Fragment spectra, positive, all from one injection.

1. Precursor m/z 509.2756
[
    (144.0806, 48%) "C10H10N+"
    (145.0860, 4%)
    (168.1017, 15%) "C9H14NO2+"
    (180.1018, 100%) "C10H14NO2+"
    (181.1043, 9%)
    (217.0974, 14%) "C12H13N2O2+"
]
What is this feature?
Tentative composition C28H37N4O5+. This ion alone may not settle the call. Confidence 0.62. It comes off at 4.2 min.

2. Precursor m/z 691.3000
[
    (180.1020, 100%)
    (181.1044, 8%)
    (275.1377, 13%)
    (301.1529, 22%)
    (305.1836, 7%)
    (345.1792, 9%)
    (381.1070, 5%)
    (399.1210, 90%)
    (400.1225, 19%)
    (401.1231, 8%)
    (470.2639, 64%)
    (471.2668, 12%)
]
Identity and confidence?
Candidate ion formulas, none certain: C37H47N4O5S2+ (score 0.09, explains 95%). It comes off at 4.2 min.

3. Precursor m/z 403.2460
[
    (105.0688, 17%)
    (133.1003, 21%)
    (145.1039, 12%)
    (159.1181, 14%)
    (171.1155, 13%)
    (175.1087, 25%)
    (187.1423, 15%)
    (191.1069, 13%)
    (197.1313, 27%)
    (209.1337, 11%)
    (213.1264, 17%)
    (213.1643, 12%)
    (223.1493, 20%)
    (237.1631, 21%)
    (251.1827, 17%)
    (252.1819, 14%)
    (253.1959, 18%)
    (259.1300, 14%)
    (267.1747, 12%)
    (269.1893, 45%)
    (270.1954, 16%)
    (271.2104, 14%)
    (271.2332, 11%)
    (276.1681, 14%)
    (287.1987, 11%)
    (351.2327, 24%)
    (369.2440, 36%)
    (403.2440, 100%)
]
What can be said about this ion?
Tentative composition C22H36NaO5+. This ion alone may not settle the call. It comes off at 4.5 min.

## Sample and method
Species: Mus musculus
Mass spectrometer: impact
Material: caecum tissue
Health: healthy
Method: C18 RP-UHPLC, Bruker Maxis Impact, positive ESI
Extract: methanol-water (1:1)
Dataset: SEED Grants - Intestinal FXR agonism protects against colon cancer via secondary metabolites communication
